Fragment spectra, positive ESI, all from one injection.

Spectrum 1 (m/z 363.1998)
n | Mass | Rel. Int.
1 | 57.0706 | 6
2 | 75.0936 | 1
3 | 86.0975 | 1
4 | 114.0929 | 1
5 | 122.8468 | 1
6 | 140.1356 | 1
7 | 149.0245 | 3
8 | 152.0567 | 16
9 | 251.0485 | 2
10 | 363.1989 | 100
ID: Composition C15H32NaO8+; not identified further. Another ion of the same compound would help confirm this. tR 126 s.

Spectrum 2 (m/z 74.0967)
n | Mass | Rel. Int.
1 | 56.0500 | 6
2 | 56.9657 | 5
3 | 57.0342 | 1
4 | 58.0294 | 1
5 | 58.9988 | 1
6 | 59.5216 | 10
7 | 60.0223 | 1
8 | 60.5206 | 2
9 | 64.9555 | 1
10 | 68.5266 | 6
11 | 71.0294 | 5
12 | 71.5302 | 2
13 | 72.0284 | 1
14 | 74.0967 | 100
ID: Best ion formula, uncertain: C4H12N+. May be an in-source fragment. tR 140 s.

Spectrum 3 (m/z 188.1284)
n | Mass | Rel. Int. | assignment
1 | 55.0547 | 7 | C4H7+
2 | 67.0552 | 5 | C5H7+
3 | 69.0344 | 2 | 
4 | 79.0543 | 8 | C6H7+
5 | 81.0707 | 3 | 
6 | 83.0856 | 15 | C6H11+
7 | 88.0224 | 4 | 
8 | 93.0710 | 6 | C7H9+ (loss of C2H9NO3)
9 | 97.1012 | 31 | C7H13+ (loss of C2H5NO3)
10 | 98.1055 | 3 | 
11 | 107.0856 | 36 | C8H11+ (loss of CH7NO3)
12 | 108.0903 | 3 | 
13 | 109.1025 | 3 | 
14 | 111.0819 | 3 | 
15 | 121.9671 | 2 | 
16 | 124.1122 | 15 | C8H14N+ (loss of CH2O2 + H2O)
17 | 125.0963 | 40 | C8H13O+ (loss of CH5NO2)
18 | 126.1011 | 5 | 
19 | 135.0806 | 28 | C9H11O+ (loss of 2 H2O + NH3)
20 | 136.0857 | 3 | 
21 | 142.1228 | 22 | C8H16NO+ (loss of CH2O2)
22 | 143.1271 | 2 | 
23 | 152.1071 | 7 | C9H14NO+ (loss of 2 H2O)
24 | 153.0910 | 19 | C9H13O2+ (loss of H2O + NH3)
25 | 165.9841 | 3 | 
26 | 166.9831 | 3 | 
27 | 170.0968 | 3 | 
28 | 170.1175 | 100 | C9H16NO2+ (loss of H2O)
29 | 171.1040 | 4 | 
30 | 171.1233 | 12 | 
ID: Tentatively 9-amino-9-oxononanoic acid, NC(=O)CCCCCCCC(=O)O (C9H17NO3, [M+H]+). Class: Fatty Acyls. Confidence 0.52. tR 133 s.
Ranked candidates for C9H17NO3 [M+H]+: 9-amino-9-oxononanoic acid, NC(=O)CCCCCCCC(=O)O: 52%; 8-amino-7-oxononanoic acid, CC(N)C(=O)CCCCCC(=O)O: 7%; 8-amino-2-methyl-8-oxooctanoic acid, CC(CCCCCC(N)=O)C(=O)O: 5%; none of these: 36%

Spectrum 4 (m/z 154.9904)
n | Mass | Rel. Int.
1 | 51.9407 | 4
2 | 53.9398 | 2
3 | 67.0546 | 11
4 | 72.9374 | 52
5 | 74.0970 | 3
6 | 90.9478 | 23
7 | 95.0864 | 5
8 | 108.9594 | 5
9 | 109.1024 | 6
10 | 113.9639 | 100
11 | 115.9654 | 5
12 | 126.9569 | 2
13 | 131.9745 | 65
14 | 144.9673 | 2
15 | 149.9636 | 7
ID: Likely inorganic or metal-containing ion. Confidence 0.80. tR 138 s.

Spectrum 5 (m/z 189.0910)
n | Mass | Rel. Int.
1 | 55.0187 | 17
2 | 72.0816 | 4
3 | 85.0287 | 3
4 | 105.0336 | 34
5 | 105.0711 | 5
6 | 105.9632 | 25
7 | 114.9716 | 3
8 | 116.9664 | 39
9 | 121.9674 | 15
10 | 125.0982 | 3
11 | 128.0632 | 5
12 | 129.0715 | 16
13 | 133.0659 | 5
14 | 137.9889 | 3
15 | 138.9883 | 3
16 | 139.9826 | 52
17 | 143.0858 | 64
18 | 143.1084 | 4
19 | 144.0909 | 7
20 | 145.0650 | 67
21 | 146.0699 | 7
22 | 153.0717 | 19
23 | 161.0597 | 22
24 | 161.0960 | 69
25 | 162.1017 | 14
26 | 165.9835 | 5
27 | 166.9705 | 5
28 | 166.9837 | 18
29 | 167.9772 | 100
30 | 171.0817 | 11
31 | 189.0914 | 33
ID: Best ion formula, uncertain: C12H13O2+. tR 139 s.

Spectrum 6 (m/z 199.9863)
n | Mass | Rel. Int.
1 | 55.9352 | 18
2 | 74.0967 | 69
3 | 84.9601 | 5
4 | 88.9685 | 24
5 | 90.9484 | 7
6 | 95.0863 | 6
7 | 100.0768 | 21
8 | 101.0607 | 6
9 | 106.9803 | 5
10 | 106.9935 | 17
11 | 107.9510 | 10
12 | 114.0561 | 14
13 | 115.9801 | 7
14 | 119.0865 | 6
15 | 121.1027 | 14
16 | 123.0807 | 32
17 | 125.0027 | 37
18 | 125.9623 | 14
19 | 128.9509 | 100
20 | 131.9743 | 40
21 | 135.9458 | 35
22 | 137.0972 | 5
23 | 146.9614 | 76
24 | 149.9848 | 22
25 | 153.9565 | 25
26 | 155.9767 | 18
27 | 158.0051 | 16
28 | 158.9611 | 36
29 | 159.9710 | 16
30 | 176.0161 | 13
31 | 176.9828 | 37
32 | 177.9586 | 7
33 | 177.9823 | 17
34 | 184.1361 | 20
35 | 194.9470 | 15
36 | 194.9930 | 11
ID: Likely inorganic or metal-containing ion. Confidence 0.80. tR 128 s.

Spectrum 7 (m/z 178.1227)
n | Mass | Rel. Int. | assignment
1 | 56.9656 | 1 | 
2 | 58.0656 | 20 | C3H8N+
3 | 59.0736 | 1 | 
4 | 88.0219 | 4 | 
5 | 91.0543 | 12 | C7H7+ (loss of C4H9NO)
6 | 119.0493 | 50 | C8H7O+ (loss of C3H9N)
7 | 120.0526 | 5 | 
8 | 121.0657 | 1 | 
9 | 155.9747 | 5 | 
10 | 172.9525 | 9 | 
11 | 174.9851 | 9 | 
12 | 178.1228 | 100 | C11H16NO+ (precursor)
ID: Composition C11H16NO+; not identified further. This scan alone may not settle the call. Confidence 0.97. tR 142 s.
Ranked candidates for C11H16NO [M]+: (2-formylphenyl)methyl-trimethylazanium, C[N+](C)(C)Cc1ccccc1C=O: 25%; (3-formylphenyl)methyl-trimethylazanium, C[N+](C)(C)Cc1cccc(C=O)c1: 20%; trimethyl(phenacyl)azanium, C[N+](C)(C)CC(=O)c1ccccc1: 9%; none of these: 46%

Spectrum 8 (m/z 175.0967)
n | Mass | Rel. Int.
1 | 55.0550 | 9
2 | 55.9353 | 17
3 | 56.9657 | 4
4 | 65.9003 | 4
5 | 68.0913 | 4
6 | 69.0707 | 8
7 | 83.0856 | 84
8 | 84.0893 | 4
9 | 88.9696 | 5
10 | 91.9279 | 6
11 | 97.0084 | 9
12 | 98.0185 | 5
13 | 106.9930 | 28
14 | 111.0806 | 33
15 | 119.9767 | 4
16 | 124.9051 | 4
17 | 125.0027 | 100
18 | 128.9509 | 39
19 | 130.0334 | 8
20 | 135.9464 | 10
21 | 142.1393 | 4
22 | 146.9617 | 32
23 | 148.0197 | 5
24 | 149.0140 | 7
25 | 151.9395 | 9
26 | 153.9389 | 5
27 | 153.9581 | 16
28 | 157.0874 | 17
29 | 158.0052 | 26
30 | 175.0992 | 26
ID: Mass differences fit H2O to 157.0874, CH2O2 + H2O to 111.0806. By mass alone: 83.0856 C6H11+, 69.0707 C5H9+, 55.0550 C4H7+. tR 143 s.

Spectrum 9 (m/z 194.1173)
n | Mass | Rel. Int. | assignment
1 | 58.0656 | 15 | C3H8N+
2 | 89.0605 | 1 | 
3 | 107.0504 | 3 | 
4 | 109.9596 | 1 | 
5 | 113.9651 | 2 | 
6 | 120.0823 | 2 | 
7 | 131.9756 | 2 | 
8 | 135.0443 | 48 | C8H7O2+ (loss of C3H9N)
9 | 136.0496 | 4 | 
10 | 149.9632 | 1 | 
11 | 170.9752 | 2 | 
12 | 172.9532 | 4 | 
13 | 188.9275 | 2 | 
14 | 194.1177 | 100 | C11H16NO2+ (precursor)
ID: C11H16NO2+; most likely C11H15NO2 as [M+H]+. No structure assigned. This scan alone may not settle the call. Confidence 0.89. tR 136 s.

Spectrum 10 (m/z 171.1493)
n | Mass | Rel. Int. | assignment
1 | 55.0551 | 7 | C4H7+
2 | 67.0546 | 25 | C5H7+
3 | 72.0447 | 52 | C3H6NO+ (loss of C6H13N)
4 | 73.0485 | 2 | 
5 | 81.0706 | 4 | C6H9+ (loss of C3H10N2O)
6 | 83.0857 | 15 | C6H11+ (loss of C3H8N2O)
7 | 88.9532 | 5 | 
8 | 89.0710 | 81 | C3H9N2O+ (loss of C6H10)
9 | 89.9405 | 2 | 
10 | 90.0750 | 2 | 
11 | 95.0863 | 4 | C7H11+ (loss of C2H8N2O)
12 | 99.0043 | 6 | 
13 | 107.0863 | 2 | 
14 | 107.9516 | 7 | 
15 | 109.1013 | 54 | C8H13+ (loss of CH6N2O)
16 | 110.1054 | 2 | 
17 | 111.0816 | 5 | C7H11O+ (loss of C2H8N2)
18 | 119.0870 | 2 | 
19 | 122.0194 | 45 | 
20 | 125.9627 | 9 | 
21 | 130.9666 | 15 | 
22 | 131.9315 | 4 | 
23 | 132.0040 | 12 | 
24 | 137.0972 | 2 | 
25 | 148.9771 | 38 | 
26 | 149.9406 | 11 | 
27 | 150.0144 | 89 | 
28 | 155.1084 | 7 | 
29 | 171.1493 | 100 | C9H19N2O+ (precursor)
ID: Tentatively 3-Cyclohexyl-1,1-dimethylurea, CN(C)C(=O)NC1CCCCC1 (C9H18N2O, [M+H]+). Confidence 0.60. tR 140 s.
Ranked candidates for C9H18N2O [M+H]+: 3-Cyclohexyl-1,1-dimethylurea, CN(C)C(=O)NC1CCCCC1: 60%; none of these: 40%

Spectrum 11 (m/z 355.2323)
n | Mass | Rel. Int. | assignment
1 | 59.0496 | 16 | C3H7O+
2 | 87.0449 | 8 | C4H7O2+
3 | 89.0598 | 100 | C4H9O2+
4 | 90.0639 | 6 | 
5 | 103.0755 | 9 | C5H11O2+
6 | 107.0709 | 2 | 
7 | 131.0718 | 2 | 
8 | 133.0862 | 52 | C6H13O3+
9 | 134.0903 | 4 | 
10 | 147.1035 | 7 | 
11 | 177.1146 | 7 | 
12 | 191.1301 | 2 | 
ID: [M+H]+ of C16H34O8; a weak lead is COCCOCCOCCOCCOCCOCCOCCCO or something close to it. Class: Organooxygen compounds. Confidence 0.51. tR 141 s.
Ranked candidates for C16H34O8 [M+H]+: COCCOCCOCCOCCOCCOCCOCCOC: 23%; COCCOCCOCCOCCOCCOCCOCCCO: 5%; none of these: 72%

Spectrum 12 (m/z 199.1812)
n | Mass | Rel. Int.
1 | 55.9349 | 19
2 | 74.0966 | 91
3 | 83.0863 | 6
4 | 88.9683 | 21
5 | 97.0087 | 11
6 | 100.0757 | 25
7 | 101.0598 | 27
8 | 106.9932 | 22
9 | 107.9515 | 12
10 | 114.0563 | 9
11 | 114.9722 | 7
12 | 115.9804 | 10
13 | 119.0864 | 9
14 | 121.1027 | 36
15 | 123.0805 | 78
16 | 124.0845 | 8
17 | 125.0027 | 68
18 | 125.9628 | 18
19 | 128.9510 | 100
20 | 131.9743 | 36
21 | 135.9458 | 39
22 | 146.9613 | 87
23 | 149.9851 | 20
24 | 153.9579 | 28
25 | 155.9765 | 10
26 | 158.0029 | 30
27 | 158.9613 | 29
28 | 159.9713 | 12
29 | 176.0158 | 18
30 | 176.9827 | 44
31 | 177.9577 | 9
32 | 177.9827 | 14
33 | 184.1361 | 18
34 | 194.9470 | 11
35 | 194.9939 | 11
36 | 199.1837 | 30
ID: C11H23N2O+; most likely C11H22N2O as [M+H]+. No structure assigned. Some main peaks are unassigned, so the spectrum may be mixed. tR 127 s.

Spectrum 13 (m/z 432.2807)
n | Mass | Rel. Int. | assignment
1 | 87.0442 | 6 | C4H7O2+
2 | 89.0598 | 100 | C4H9O2+ (piece *CCOCCO)
3 | 90.0630 | 5 | 
4 | 107.0717 | 3 | 
5 | 131.0722 | 2 | 
6 | 133.0861 | 69 | C6H13O3+ (piece *CCOCCOCCO)
7 | 134.0912 | 5 | 
8 | 177.1124 | 17 | C8H17O4+ (piece *CCOCCOCCOCCO)
9 | 221.1415 | 2 | 
10 | 415.2539 | 13 | C18H39O10+ (loss of NH3)
11 | 416.2579 | 4 | 
ID: [M+NH4]+ of C18H38O10, probably Nonaethylene glycol, OCCOCCOCCOCCOCCOCCOCCOCCOCCO. Class: Organooxygen compounds. Confidence 0.88. tR 129 s.
Ranked candidates for C18H38O10 [M+NH4]+: Nonaethylene glycol, OCCOCCOCCOCCOCCOCCOCCOCCOCCO: 88%; none of these: 12%

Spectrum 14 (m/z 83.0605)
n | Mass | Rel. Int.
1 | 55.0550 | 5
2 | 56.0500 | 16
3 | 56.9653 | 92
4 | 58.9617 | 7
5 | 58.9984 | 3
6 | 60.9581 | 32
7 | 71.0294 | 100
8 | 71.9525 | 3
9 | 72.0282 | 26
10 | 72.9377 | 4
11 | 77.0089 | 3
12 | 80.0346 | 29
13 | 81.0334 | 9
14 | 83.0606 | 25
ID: Best ion formula, uncertain: C4H7N2+. This spectrum alone may not be enough to confirm it. Some main peaks are unassigned, so the spectrum may be mixed. tR 129 s.

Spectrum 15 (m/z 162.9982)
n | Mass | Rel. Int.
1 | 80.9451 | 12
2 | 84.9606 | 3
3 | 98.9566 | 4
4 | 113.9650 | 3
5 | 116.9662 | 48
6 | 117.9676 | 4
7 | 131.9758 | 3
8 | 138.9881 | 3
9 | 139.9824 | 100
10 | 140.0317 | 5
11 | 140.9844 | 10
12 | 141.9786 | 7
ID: Likely inorganic or metal-containing ion. Confidence 0.80. tR 127 s.

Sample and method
Source: Mus musculus
Mass spectrometer: Q-Exactive
Preparation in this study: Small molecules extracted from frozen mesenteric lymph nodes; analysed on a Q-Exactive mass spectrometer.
Material: mesenteric lymph node
Genotype: LDLR knockout
Medium: high-fat diet
Study: Mouse Mesenteric Lymph Node Metabolites
Repository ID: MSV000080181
